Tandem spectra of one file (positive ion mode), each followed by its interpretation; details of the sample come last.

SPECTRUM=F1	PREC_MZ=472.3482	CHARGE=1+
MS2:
275.896 52
177.113 100 (C8H17O4+)
133.087 339 (C6H13O3+)
117.092 47
89.060 1000 (C4H9O2+)
87.044 53 (C4H7O2+)
85.102 301 (C6H13+)
$$$$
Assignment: [M+NH4]+ of C22H46O9; best candidate, uncertain: CCCCCCOCCOCCOCCOCCOCCOCCOCCOCCO. Likely class: Organooxygen compounds. (p = 0.58). Elutes at 8.1 min.
Candidates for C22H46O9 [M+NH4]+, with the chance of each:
CCCCCCOCCOCCOCCOCCOCCOCCOCCOCCO, p=0.58
CCC(C)CCOCCOCCOCCOCCOCCOCCOCCOCCO, p=0.08
something else, p=0.34

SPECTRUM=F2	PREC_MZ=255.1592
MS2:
195.138 745 (C12H19O2+ (C2H4O2 lost))
193.159 72 (C13H21O+ (CH2O3 lost))
191.144 89 (C13H19O+ (CH2O2 + H2O lost))
175.148 80 (C13H19+ (CH4O4 lost))
167.143 312 (C11H19O+ (C3H4O3 lost))
153.090 87 (C9H13O2+)
151.148 528 (C11H19+)
149.133 535 (C11H17+)
139.075 451 (C8H11O2+)
137.096 281 (C9H13O+)
135.117 87 (C10H15+)
135.080 190 (C9H11O+)
125.096 298 (C8H13O+)
123.117 144 (C9H15+)
121.101 99 (C9H13+)
111.080 418 (C7H11O+)
109.101 1000 (C8H13+)
107.085 213 (C8H11+)
95.085 476 (C7H11+)
93.070 111 (C7H9+)
83.085 149 (C6H11+)
83.049 80 (C5H7O+)
81.070 97 (C6H9+)
67.054 162 (C5H7+)
59.049 118 (C3H7O+)
57.070 827 (C4H9+)
55.934 75
55.054 105 (C4H7+)
$$$$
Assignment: Likely formula C14H22O4 ([M+H]+, ion C14H23O4+). (p = 0.87). Elutes at 8.2 min.

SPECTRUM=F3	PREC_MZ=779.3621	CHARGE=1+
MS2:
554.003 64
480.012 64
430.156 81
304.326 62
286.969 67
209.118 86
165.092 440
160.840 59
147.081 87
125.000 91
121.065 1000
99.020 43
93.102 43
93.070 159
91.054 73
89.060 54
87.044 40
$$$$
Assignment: Low-mass fragments fit 93.070 C7H9+, 91.054 C7H7+, 89.060 C4H9O2+. Formula: undetermined. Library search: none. Elutes at 8.2 min.

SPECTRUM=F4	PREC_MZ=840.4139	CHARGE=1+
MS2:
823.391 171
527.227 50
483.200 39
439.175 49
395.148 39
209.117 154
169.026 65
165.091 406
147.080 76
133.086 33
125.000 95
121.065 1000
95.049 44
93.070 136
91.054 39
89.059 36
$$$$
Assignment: Low-mass fragments fit 165.091 C10H13O2+, 121.065 C8H9O+, 93.070 C7H9+. Formula: undetermined. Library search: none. Elutes at 8.3 min.

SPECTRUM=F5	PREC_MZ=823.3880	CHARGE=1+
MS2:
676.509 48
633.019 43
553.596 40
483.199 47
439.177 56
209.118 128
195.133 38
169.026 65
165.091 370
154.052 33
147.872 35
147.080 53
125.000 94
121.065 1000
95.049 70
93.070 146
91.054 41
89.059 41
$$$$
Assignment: Low-mass fragments fit 165.091 C10H13O2+, 121.065 C8H9O+, 95.049 C6H7O+, 93.070 C7H9+. Formula: undetermined. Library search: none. Elutes at 8.3 min.

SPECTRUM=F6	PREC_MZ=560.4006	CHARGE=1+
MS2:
543.379 83
431.252 46
283.177 142 (C15H25NO4+•)
215.127 42 (C11H19O4+)
205.228 43
177.112 187 (C8H17O4+)
175.096 86 (C8H15O4+)
160.836 40
133.086 589 (C6H13O3+)
131.070 47 (C6H11O3+)
119.071 42 (C5H11O3+)
89.060 1000 (C4H9O2+)
87.044 103 (C4H7O2+)
85.101 69 (C6H13+)
83.049 40 (C5H7O+)
75.044 46 (C3H7O2+)
73.028 44 (C3H5O2+)
$$$$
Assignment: Likely formula C26H54O11 ([M+NH4]+, ion C26H58NO11+). Likely class: Organooxygen compounds. (p = 0.75). Elutes at 8.3 min.
Candidates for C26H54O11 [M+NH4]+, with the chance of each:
CC(CO)OCC(C)OCC(C)OCC(C)OCC(C)OCC(C)OCCOCCOCCOCCO (in silico), p=0.12
CC(O)COC(C)COC(C)COC(C)COC(C)COC(C)COCCOCCOCCOCCO (in silico), p=0.04
something else, p=0.84

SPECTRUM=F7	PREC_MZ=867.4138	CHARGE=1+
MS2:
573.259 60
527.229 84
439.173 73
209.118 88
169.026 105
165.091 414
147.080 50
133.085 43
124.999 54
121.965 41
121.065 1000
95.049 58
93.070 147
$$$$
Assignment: Low-mass fragments fit 165.091 C10H13O2+, 121.065 C8H9O+, 95.049 C6H7O+, 93.070 C7H9+. Formula: undetermined. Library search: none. Elutes at 8.3 min.

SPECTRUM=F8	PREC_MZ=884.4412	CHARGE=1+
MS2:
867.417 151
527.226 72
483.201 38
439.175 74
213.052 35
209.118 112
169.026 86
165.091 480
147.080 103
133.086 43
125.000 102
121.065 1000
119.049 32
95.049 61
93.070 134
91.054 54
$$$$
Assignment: Low-mass fragments fit 165.091 C10H13O2+, 121.065 C8H9O+, 95.049 C6H7O+, 93.070 C7H9+, 91.054 C7H7+. Formula: undetermined. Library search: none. Elutes at 8.3 min.

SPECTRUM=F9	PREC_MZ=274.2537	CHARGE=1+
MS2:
274.254 149 (C19H32N+ (precursor))
182.191 219 (C12H24N+ (C7H8 lost))
91.054 1000 (C7H7+)
58.065 359 (C3H8N+)
$$$$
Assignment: Likely formula C19H32N ([M]+, ion C19H32N+). Likely class: Benzene and substituted derivatives. (p = 0.87). Elutes at 8.3 min.
Candidates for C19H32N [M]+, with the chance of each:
benzyl-dec-9-enyl-dimethylazanium, C=CCCCCCCCC[N+](C)(C)Cc1ccccc1, p=0.48
something else, p=0.52

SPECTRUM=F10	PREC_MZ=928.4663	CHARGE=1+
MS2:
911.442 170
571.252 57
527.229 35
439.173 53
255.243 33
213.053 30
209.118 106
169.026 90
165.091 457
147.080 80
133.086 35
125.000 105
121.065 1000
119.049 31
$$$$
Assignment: Low-mass fragments fit 165.091 C10H13O2+, 121.065 C8H9O+. Formula: undetermined. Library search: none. Elutes at 8.3 min.

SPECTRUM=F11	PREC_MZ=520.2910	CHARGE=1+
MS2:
460.271 1000
442.260 205
372.257 86
318.208 397
300.198 102
268.155 224 (C14H22NO4+)
208.133 270 (C12H18NO2+)
199.148 127 (C15H19+)
185.133 116
180.138 246 (C11H18NO+)
159.117 191 (C12H15+)
157.101 135 (C12H13+)
154.086 694 (C8H12NO2+)
147.116 117 (C11H15+)
145.101 171 (C11H13+)
141.054 107 (C7H9O3+)
131.086 127 (C10H11+)
128.107 358 (C7H14NO+)
121.065 150 (C8H9O+)
119.086 158 (C9H11+)
110.096 398 (C7H12N+)
107.085 115 (C8H11+)
99.044 147 (C5H7O2+)
98.060 687 (C5H8NO+)
95.049 83 (C6H7O+)
93.070 108 (C7H9+)
83.049 117 (C5H7O+)
81.070 82 (C6H9+)
$$$$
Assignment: The ion is C28H42NO8+. (p = 1.00). Elutes at 8.4 min.

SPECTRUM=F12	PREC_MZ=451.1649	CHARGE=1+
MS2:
451.164 182 (C19H33O8P2+ (precursor))
433.153 123 (C19H31O7P2+ (H2O lost))
395.102 255 (C15H25O8P2+ (C4H8 lost))
387.193 240
377.091 208 (C15H23O7P2+ (C4H10O lost))
369.182 47 (C19H30O5P+ (H3O3P lost))
339.038 79 (C11H17O8P2+)
331.130 1000
321.028 115 (C11H15O7P2+)
313.120 63 (C15H22O5P+)
275.068 166
231.078 123 (C10H16O4P+)
227.047 63 (C10H12O4P+)
181.026 139 (C5H10O5P+)
175.015 474 (C6H8O4P+)
165.031 403 (C5H10O4P+)
147.020 109 (C5H8O3P+)
135.020 95 (C4H8O3P+)
117.010 245
101.060 32
83.049 306 (C5H7O+)
82.989 40 (H4O3P+)
$$$$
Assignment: Ion formula probably C19H33O8P2+. (p = 0.61). Elutes at 8.5 min.

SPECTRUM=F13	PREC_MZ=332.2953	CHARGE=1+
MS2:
332.296 300 (C22H38NO+ (precursor))
240.233 213 (C15H30NO+ (C7H8 lost))
91.054 1000 (C7H7+)
$$$$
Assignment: Likely formula C22H37NO ([M+H]+, ion C22H38NO+). (p = 0.80). Elutes at 8.6 min.
Candidates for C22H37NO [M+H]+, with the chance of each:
N-Benzylpentadecanamide, CCCCCCCCCCCCCCC(=O)NCc1ccccc1, p=0.15
something else, p=0.85

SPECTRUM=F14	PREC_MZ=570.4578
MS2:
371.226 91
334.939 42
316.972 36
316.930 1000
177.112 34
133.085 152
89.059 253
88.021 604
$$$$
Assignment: The ion is C29H64NO9+. A better scan would help confirm this. Some main peaks are unassigned, so the spectrum may be mixed. Elutes at 8.6 min.

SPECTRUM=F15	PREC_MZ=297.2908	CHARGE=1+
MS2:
297.291 812 (C18H37N2O+ (precursor))
194.242 46
151.141 53
140.069 44
133.065 141
89.059 65
85.076 1000 (C4H9N2+)
83.085 87 (C6H11+)
70.064 44 (C4H8N+)
69.070 89 (C5H9+)
63.002 43
57.070 67 (C4H9+)
$$$$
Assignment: The ion is C18H37N2O+. A better scan would help confirm this. (p = 0.93). Elutes at 8.6 min.

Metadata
Sample origin: Escherichia coli
Mass spectrometer: Orbitrap ID-X
Extract: butanol
Method: Orbitrap ID-X LC-MS/MS
Title: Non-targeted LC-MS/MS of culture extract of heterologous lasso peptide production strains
